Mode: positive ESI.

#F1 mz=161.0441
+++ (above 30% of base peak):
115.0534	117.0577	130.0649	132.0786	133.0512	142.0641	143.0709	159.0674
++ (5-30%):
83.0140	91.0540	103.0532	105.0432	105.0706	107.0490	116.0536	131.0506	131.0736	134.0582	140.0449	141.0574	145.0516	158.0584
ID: Ion formula C6H9O5+; adduct and structure open. A better scan would help confirm this. Much of the strong signal is not assigned to this ion. Observed at 0.4 min.

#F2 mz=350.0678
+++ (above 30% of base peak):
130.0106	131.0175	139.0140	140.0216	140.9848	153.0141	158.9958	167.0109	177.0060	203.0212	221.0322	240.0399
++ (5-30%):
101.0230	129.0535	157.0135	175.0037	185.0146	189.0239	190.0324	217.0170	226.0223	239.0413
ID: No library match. Formula: undetermined. Small ions: 101.0230 C4H5O3+. Observed at 0.8 min.

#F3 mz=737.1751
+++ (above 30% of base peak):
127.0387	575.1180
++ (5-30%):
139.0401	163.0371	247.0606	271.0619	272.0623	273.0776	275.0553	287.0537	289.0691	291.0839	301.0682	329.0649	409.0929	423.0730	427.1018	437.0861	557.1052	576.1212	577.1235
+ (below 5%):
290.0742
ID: Best ion formula, uncertain: C36H33O17+. Confidence 0.54. Observed at 1.6 min.
Chance of each structure for C36H33O17 [M]+: OCC1OC(Oc2cc3c(O)cc(O)c(C4c5c(O)cc(O)cc5OC(c5ccc(O)c(O)c5)C4O)c3[o+]c2-c2ccc(O)c(O)c2)C(O)C(O)C1O 0.30 | not listed 0.70
Fragment ions: 127.0387 C6H7O3+ | 247.0606 C13H11O5+ | 275.0553 C14H11O6+ | 287.0537 C15H11O6+ | 289.0691 C15H13O6+ | 329.0649 C17H13O7+ | 409.0929 C22H17O8+ | 423.0730 C22H15O9+ | 427.1018 C22H19O9+ | 437.0861 C23H17O9+ | 557.1052 C30H21O11+ | 575.1180 C30H23O12+

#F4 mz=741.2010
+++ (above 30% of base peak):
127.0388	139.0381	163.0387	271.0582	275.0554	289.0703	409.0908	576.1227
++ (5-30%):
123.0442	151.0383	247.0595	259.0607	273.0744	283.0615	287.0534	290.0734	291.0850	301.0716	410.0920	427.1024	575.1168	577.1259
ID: C36H37O17+; most likely C36H36O17 as [M+H]+. No structure assigned. Likely class: Flavonoids. Confidence 0.96. Observed at 1.7 min.
Chance of each structure for C36H36O17 [M+H]+: 7-O-Glucopyranosylcatechin-(4alpha->8)-catechin, OCC1OC(Oc2cc(O)c3c(c2)OC(c2ccc(O)c(O)c2)C(O)C3c2c(O)cc(O)c3c2OC(c2ccc(O)c(O)c2)C(O)C3)C(O)C(O)C1O 0.06 | OCC1OC(OC2C(c3ccc(O)c(O)c3)Oc3cc(O)cc(O)c3C2c2c(O)cc(O)c3c2OC(c2ccc(O)c(O)c2)C(O)C3)C(O)C(O)C1O 0.05 | not listed 0.89
Fragment ions: 123.0442 C7H7O2+ | 127.0388 C6H7O3+ | 139.0381 C7H7O3+ | 151.0383 C8H7O3+ | 163.0387 C9H7O3+ | 247.0595 C13H11O5+ | 259.0607 C14H11O5+ | 271.0582 C15H11O5+ | 273.0744 C15H13O5+ | 275.0554 C14H11O6+ | 283.0615 C16H11O5+ | 287.0534 C15H11O6+ | 289.0703 C15H13O6+ | 291.0850 C15H15O6+ | 301.0716 C16H13O6+ | 409.0908 C22H17O8+ | 427.1024 C22H19O9+ | 575.1168 C30H23O12+ | 576.1227 C30H24O12+•

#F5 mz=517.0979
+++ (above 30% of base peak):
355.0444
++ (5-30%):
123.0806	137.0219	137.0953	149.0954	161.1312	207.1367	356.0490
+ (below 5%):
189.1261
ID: C24H21O13+; most likely C24H20O13 as [M+H]+. No structure assigned. Confidence 0.86. Observed at 3.3 min.
Chance of each structure for C24H20O13 [M+H]+: O=C(O)c1cc2c(OC3OC(CO)C(O)C(O)C3O)c(-c3ccc(O)c(O)c3)oc3cc(=O)cc(o1)c32 0.28 | not listed 0.72
Fragment ions: 123.0806 C8H11O+ | 137.0953 C9H13O+ | 149.0954 C10H13O+ | 355.0444 C18H11O8+

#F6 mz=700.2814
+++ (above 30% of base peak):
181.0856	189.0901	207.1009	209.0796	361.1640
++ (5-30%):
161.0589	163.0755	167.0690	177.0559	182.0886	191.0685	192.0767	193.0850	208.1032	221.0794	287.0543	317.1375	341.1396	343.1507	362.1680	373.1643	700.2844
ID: Best ion formula, uncertain: C32H46NO16+. Confidence 0.52. Observed at 3.4 min.
Fragment ions: 161.0589 C10H9O2+ | 163.0755 C10H11O2+ | 167.0690 C9H11O3+ | 181.0856 C10H13O3+ | 189.0901 C12H13O2+ | 193.0850 C11H13O3+ | 207.1009 C12H15O3+ | 209.0796 C11H13O4+ | 221.0794 C12H13O4+ | 287.0543 C15H11O6+ | 317.1375 C18H21O5+ | 341.1396 C20H21O5+ | 361.1640 C20H25O6+ | 373.1643 C21H25O6+ | 700.2844 C32H46NO16+ (precursor)

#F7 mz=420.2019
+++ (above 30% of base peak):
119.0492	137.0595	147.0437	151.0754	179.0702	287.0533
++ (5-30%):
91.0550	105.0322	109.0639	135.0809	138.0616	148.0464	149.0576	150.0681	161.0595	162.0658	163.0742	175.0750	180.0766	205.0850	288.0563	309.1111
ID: Best ion formula, uncertain: C22H30NO7+. Confidence 0.81. Observed at 3.6 min.
Fragment ions: 91.0550 C7H7+ | 109.0639 C7H9O+ | 119.0492 C8H7O+ | 135.0809 C9H11O+ | 137.0595 C8H9O2+ | 147.0437 C9H7O2+ | 150.0681 C9H10O2+• | 151.0754 C9H11O2+ | 161.0595 C10H9O2+ | 163.0742 C10H11O2+ | 175.0750 C11H11O2+ | 179.0702 C10H11O3+ | 205.0850 C12H13O3+ | 309.1111 C19H17O4+

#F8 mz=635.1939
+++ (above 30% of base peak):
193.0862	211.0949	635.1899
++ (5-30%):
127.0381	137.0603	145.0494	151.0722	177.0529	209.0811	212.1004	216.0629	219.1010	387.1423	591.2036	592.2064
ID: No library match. Tentative formulas, best first: C28H36NaO15+ 0.32. Precursor loses CO2 to 591.2036. Small ions: 137.0603 C8H9O2+. Observed at 3.7 min.

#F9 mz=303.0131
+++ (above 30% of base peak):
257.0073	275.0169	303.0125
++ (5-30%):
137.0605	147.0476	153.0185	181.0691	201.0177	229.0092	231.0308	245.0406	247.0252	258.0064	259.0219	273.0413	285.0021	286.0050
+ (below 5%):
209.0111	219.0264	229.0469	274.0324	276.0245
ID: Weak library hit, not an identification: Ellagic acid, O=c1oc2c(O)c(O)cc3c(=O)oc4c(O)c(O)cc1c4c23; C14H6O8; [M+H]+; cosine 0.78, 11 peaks. Formula: undetermined. Precursor loses H2O to 285.0021, CH2O2 to 257.0073. Observed at 3.8 min.

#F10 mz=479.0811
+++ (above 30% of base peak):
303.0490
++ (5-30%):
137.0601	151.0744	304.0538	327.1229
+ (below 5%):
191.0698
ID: [M+H]+ of C21H18O13; probably Quercetin-3-O-glucuronide, O=C(O)C1OC(Oc2c(-c3ccc(O)c(O)c3)oc3cc(O)cc(O)c3c2=O)C(O)C(O)C1O or a near isomer. Likely class: Flavonoids. Confidence 0.79. Observed at 3.8 min.
Chance of each structure for C21H18O13 [M+H]+: Quercetin-3-O-glucuronide, O=C(O)C1OC(Oc2c(-c3ccc(O)c(O)c3)oc3cc(O)cc(O)c3c2=O)C(O)C(O)C1O 0.79 | not listed 0.21
Fragment ions: 137.0601 C8H9O2+ | 151.0744 C9H11O2+ | 191.0698 C11H11O3+ | 303.0490 C15H11O7+

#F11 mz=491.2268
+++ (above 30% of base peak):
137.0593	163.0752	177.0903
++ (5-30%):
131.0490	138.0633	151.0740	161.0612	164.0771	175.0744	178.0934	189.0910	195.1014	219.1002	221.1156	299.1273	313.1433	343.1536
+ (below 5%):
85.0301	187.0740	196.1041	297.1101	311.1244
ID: Best ion formula, uncertain: C26H35O9+. Confidence 0.80. Observed at 3.9 min.
Chance of each structure for C26H34O9 [M+H]+: COc1cc(CC(O)C(CC(=O)CC(CCCO)c2ccc(O)c(OC)c2)OC(C)=O)ccc1O 0.14 | not listed 0.86
Fragment ions: 131.0490 C9H7O+ | 137.0593 C8H9O2+ | 163.0752 C10H11O2+ | 175.0744 C11H11O2+ | 177.0903 C11H13O2+ | 189.0910 C12H13O2+ | 195.1014 C11H15O3+ | 219.1002 C13H15O3+ | 221.1156 C13H17O3+ | 297.1101 C18H17O4+ | 299.1273 C18H19O4+ | 313.1433 C19H21O4+ | 343.1536 C20H23O5+

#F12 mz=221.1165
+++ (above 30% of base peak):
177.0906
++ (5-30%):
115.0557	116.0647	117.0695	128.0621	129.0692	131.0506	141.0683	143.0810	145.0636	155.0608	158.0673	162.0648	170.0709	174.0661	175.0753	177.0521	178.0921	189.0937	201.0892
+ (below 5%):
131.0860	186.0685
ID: Best ion formula, uncertain: C13H17O3+. This spectrum alone may not be enough to confirm it. Confidence 0.76. Observed at 3.9 min.
Chance of each structure: COc1cc(CCC=O)cc2c1OC(C)C2 as [M+H]+ 0.12 | 2-methoxy-6-(oxiran-2-ylmethyl)-4-prop-2-enylphenol, C=CCc1cc(CC2CO2)c(O)c(OC)c1 as [M+H]+ 0.04 | 3-(2-hydroxy-3-methoxy-5-prop-2-enylphenyl)propane-1,2-diol, C=CCc1cc(CC(O)CO)c(O)c(OC)c1 as [M+H-H2O]+ 0.03 | not listed 0.81
Fragment ions: 117.0695 C9H9+ | 129.0692 C10H9+ | 131.0860 C10H11+ | 145.0636 C10H9O+ | 175.0753 C11H11O2+ | 177.0906 C11H13O2+

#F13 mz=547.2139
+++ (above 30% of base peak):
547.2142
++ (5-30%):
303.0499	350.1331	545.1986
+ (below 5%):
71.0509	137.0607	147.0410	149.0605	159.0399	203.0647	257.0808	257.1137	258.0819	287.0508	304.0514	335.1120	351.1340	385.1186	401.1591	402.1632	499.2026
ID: Best ion formula, uncertain: C26H36NaO11+. Confidence 0.76. Observed at 4.0 min.
Fragment ions: 147.0410 C7H8NaO2+ | 149.0605 C9H9O2+ | 257.0808 C15H13O4+ | 257.1137 C14H18NaO3+ | 303.0499 C15H11O7+ | 350.1331 C16H23NaO7+• | 547.2142 C26H36NaO11+ (precursor)

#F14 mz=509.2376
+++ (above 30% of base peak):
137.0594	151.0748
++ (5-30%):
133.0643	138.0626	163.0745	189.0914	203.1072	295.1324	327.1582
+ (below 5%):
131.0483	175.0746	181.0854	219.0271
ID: Tentatively COc1cc(CC(CO)C(COC2OC(C)C(O)C(O)C2O)Cc2ccc(O)c(OC)c2)ccc1O or a related isomer (C26H36O10, [M+H]+). Confidence 0.52. Observed at 4.2 min.
Chance of each structure for C26H36O10 [M+H]+: COc1cc(CC(CO)C(COC2OC(C)C(O)C(O)C2O)Cc2ccc(O)c(OC)c2)ccc1O 0.29 | COc1cc(CC(CO)C(COC2OC(CO)C(O)CC2O)Cc2ccc(O)c(OC)c2)ccc1O 0.03 | not listed 0.68
Fragment ions: 131.0483 C9H7O+ | 133.0643 C9H9O+ | 137.0594 C8H9O2+ | 151.0748 C9H11O2+ | 163.0745 C10H11O2+ | 175.0746 C11H11O2+ | 181.0854 C10H13O3+ | 189.0914 C12H13O2+ | 203.1072 C13H15O2+ | 327.1582 C20H23O4+

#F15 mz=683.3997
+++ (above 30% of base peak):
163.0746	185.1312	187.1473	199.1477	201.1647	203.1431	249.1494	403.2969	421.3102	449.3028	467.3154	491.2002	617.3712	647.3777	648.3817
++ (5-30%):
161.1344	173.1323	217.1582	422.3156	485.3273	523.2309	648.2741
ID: [M+H]+ of C36H58O12; probably CC1(C)CCC2(C(=O)OC3OC(CO)C(O)C(O)C3O)CCC3(C)C(=CCC4C5(C)CC(O)C(O)C(C)(CO)C5C(O)CC43C)C2C1O or a near isomer. Confidence 0.74. Observed at 4.3 min.
Fragment ions: 163.0746 C10H11O2+ | 173.1323 C13H17+ | 185.1312 C14H17+ | 187.1473 C14H19+ | 199.1477 C15H19+ | 201.1647 C15H21+ | 203.1431 C14H19O+ | 217.1582 C15H21O+ | 249.1494 C15H21O3+ | 485.3273 C30H45O5+ | 617.3712 C35H53O9+ | 647.3777 C36H55O10+

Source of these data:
Source given for the study: food metagenome
Mass spectrometer: maXis
Sample: setting: solid material, frozen; extract: ethanol-water (19:1); method: C18 reverse phase UHPLC, ESI positive, Bruker maXis impact HD; material: Blackberries_raw; food category: food_source_plant
Study: GFOP - Food - Beverage - Data set 1
